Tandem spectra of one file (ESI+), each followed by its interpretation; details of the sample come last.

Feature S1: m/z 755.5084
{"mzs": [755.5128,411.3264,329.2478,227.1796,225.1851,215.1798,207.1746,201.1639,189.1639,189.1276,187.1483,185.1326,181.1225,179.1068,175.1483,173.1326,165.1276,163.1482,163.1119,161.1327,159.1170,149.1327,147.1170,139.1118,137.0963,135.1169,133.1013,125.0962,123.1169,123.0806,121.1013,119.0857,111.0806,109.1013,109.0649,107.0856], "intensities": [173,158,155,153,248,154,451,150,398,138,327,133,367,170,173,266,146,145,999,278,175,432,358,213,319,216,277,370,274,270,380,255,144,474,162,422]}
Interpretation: C45H71O9+; most likely C45H70O9 as [M+H]+. No structure assigned. Retention time: 485 s.
Peak formulas, by exact mass: 107.0856 C8H11+ | 109.0649 C7H9O+ | 109.1013 C8H13+ | 111.0806 C7H11O+ | 119.0857 C9H11+ | 121.1013 C9H13+ | 123.1169 C9H15+ | 125.0962 C8H13O+ | 133.1013 C10H13+ | 135.1169 C10H15+ | 137.0963 C9H13O+ | 139.1118 C9H15O+ | 147.1170 C11H15+ | 149.1327 C11H17+ | 159.1170 C12H15+ | 161.1327 C12H17+ | 163.1119 C11H15O+ | 163.1482 C12H19+ | 165.1276 C11H17O+ | 173.1326 C13H17+ | 175.1483 C13H19+ | 179.1068 C11H15O2+ | 181.1225 C11H17O2+ | 185.1326 C14H17+ | 187.1483 C14H19+ | 189.1276 C13H17O+ | 189.1639 C14H21+ | 201.1639 C15H21+ | 207.1746 C14H23O+ | 215.1798 C16H23+ | 225.1851 C14H25O2+ | 227.1796 C17H23+ | 329.2478 C22H33O2+ | 411.3264 C28H43O2+ | 755.5128 C45H71O9+ (precursor)

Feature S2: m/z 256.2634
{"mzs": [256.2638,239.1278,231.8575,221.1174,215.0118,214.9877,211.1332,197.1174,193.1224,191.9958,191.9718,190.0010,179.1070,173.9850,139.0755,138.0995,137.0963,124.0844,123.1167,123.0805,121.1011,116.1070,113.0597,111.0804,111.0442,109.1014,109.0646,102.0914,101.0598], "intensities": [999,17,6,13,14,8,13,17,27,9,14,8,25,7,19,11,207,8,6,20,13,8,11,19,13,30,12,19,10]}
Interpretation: Tentative composition C16H34NO+. The call may need more than this one scan. Retention time: 489 s.

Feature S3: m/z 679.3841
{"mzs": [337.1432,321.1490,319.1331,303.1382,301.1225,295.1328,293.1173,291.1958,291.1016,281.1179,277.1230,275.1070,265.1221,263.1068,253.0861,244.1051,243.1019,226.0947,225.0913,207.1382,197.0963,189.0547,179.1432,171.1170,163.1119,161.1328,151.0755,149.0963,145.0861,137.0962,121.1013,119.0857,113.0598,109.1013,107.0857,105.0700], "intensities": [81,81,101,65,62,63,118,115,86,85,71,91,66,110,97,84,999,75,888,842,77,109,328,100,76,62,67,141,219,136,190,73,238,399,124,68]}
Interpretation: Tentative formulas, best first: C40H55O9+ (100% of fragment height). If right, neutral C40H54O9, [M+H]+. Under C40H55O9+: fragments: 337.1432 C21H21O4+, 321.1490 C21H21O3+, 319.1331 C21H19O3+, 303.1382 C21H19O2+, 301.1225 C21H17O2+, 295.1328 C19H19O3+, 293.1173 C19H17O3+, 291.1958 C18H27O3+, 291.1016 C19H15O3+, 281.1179 C18H17O3+, 277.1230 C19H17O2+, 275.1070 C19H15O2+, 265.1221 C18H17O2+, 263.1068 C18H15O2+, 253.0861 C16H13O3+, 243.1019 C15H15O3+, 225.0913 C15H13O2+, 207.1382 C13H19O2+, 197.0963 C14H13O+, 189.0547 C11H9O3+, 179.1432 C12H19O+, 171.1170 C13H15+, 163.1119 C11H15O+, 161.1328 C12H17+, 151.0755 C9H11O2+, 149.0963 C10H13O+, 145.0861 C7H13O3+, 137.0962 C9H13O+, 121.1013 C9H13+, 119.0857 C9H11+, 113.0598 C6H9O2+, 109.1013 C8H13+, 107.0857 C8H11+, 105.0700 C8H9+. Retention time: 490 s.

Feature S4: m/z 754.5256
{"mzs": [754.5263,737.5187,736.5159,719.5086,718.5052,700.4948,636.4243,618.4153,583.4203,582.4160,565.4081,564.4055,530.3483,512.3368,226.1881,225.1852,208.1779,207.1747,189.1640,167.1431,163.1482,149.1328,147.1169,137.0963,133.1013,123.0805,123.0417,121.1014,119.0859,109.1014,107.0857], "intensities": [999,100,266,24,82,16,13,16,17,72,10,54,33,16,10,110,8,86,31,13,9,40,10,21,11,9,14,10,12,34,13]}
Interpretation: Losses from the precursor: H2O to 736.5159, 2 H2O to 718.5052. Low-mass fragments fit 149.1328 C11H17+, 137.0963 C9H13O+, 109.1014 C8H13+. Tentative formulas, best first: C43H73NNaO8+ (100% of fragment height); C40H77KNO9+ (94% of fragment height). Retention time: 492 s.

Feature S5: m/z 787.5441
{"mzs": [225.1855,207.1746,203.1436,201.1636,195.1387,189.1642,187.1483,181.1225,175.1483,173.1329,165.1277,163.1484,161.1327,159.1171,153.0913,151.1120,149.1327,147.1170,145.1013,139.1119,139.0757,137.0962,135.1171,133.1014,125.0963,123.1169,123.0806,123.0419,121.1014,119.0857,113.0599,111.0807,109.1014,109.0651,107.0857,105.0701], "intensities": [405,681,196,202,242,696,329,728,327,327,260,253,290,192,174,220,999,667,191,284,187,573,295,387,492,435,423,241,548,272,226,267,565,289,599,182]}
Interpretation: Low-mass fragments fit 173.1329 C13H17+, 165.1277 C11H17O+, 163.1484 C12H19+, 161.1327 C12H17+, 159.1171 C12H15+, 151.1120 C10H15O+, 149.1327 C11H17+, 147.1170 C11H15+, 145.1013 C11H13+, 139.1119 C9H15O+, 137.0962 C9H13O+, 135.1171 C10H15+, 133.1014 C10H13+, 125.0963 C8H13O+, 123.1169 C9H15+, 121.1014 C9H13+, 119.0857 C9H11+, 113.0599 C6H9O2+, 111.0807 C7H11O+, 109.1014 C8H13+, 109.0651 C7H9O+, 107.0857 C8H11+, 105.0701 C8H9+. Retention time: 492 s.

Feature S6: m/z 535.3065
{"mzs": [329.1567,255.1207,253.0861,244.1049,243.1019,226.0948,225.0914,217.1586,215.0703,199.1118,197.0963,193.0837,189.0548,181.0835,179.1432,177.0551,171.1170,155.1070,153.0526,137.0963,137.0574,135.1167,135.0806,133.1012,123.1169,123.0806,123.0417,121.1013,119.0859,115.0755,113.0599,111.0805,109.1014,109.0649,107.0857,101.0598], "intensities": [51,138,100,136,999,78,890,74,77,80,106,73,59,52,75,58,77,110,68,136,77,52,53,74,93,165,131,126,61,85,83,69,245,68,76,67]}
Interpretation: Low-mass fragments fit 171.1170 C13H15+, 155.1070 C9H15O2+, 137.0963 C9H13O+, 135.1167 C10H15+, 135.0806 C9H11O+, 133.1012 C10H13+, 123.1169 C9H15+, 121.1013 C9H13+, 119.0859 C9H11+, 115.0755 C6H11O2+, 113.0599 C6H9O2+, 111.0805 C7H11O+, 109.1014 C8H13+, 109.0649 C7H9O+, 107.0857 C8H11+, 101.0598 C5H9O2+. Retention time: 492 s.

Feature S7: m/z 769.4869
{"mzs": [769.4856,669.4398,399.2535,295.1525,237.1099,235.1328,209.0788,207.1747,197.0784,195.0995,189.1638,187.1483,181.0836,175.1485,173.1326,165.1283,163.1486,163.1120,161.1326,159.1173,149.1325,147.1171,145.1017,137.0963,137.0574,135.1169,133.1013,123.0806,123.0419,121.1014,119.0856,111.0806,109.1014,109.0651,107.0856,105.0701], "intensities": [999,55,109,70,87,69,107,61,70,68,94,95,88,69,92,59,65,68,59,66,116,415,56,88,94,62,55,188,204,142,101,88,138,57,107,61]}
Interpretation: Low-mass fragments fit 173.1326 C13H17+, 165.1283 C11H17O+, 163.1486 C12H19+, 163.1120 C11H15O+, 161.1326 C12H17+, 159.1173 C12H15+, 149.1325 C11H17+, 147.1171 C11H15+, 145.1017 C11H13+, 137.0963 C9H13O+, 135.1169 C10H15+, 133.1013 C10H13+, 121.1014 C9H13+, 119.0856 C9H11+, 111.0806 C7H11O+, 109.1014 C8H13+, 109.0651 C7H9O+, 107.0856 C8H11+, 105.0701 C8H9+. Retention time: 493 s.

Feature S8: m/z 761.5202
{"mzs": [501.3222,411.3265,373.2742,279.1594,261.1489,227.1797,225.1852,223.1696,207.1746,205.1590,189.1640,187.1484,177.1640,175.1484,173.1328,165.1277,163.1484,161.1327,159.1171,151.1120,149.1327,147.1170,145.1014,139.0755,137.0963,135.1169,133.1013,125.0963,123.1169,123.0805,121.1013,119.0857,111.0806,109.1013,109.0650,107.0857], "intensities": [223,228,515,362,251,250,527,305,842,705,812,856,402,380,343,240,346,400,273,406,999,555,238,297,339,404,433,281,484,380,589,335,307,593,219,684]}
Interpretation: C44H73O10+; most likely C44H72O10 as [M+H]+. No structure assigned. Retention time: 494 s.
Peak formulas, by exact mass: 107.0857 C8H11+ | 109.0650 C7H9O+ | 109.1013 C8H13+ | 111.0806 C7H11O+ | 119.0857 C9H11+ | 121.1013 C9H13+ | 123.1169 C9H15+ | 125.0963 C8H13O+ | 133.1013 C10H13+ | 135.1169 C10H15+ | 137.0963 C9H13O+ | 139.0755 C8H11O2+ | 145.1014 C11H13+ | 147.1170 C11H15+ | 149.1327 C11H17+ | 151.1120 C10H15O+ | 159.1171 C12H15+ | 161.1327 C12H17+ | 163.1484 C12H19+ | 165.1277 C11H17O+ | 173.1328 C13H17+ | 175.1484 C13H19+ | 177.1640 C13H21+ | 187.1484 C14H19+ | 189.1640 C14H21+ | 205.1590 C14H21O+ | 207.1746 C14H23O+ | 223.1696 C14H23O2+ | 225.1852 C14H25O2+ | 227.1797 C17H23+ | 261.1489 C16H21O3+ | 279.1594 C16H23O4+ | 373.2742 C24H37O3+ | 411.3265 C28H43O2+ | 501.3222 C30H45O6+

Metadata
Source: Streptomyces sp.
Instrument: Q Exactive
Run details: extract: methanol; material: culture extract; medium: ISP-2 agar; time: 14 days; method: C18 reversed phase, positive mode DDA, Q Exactive
Dataset: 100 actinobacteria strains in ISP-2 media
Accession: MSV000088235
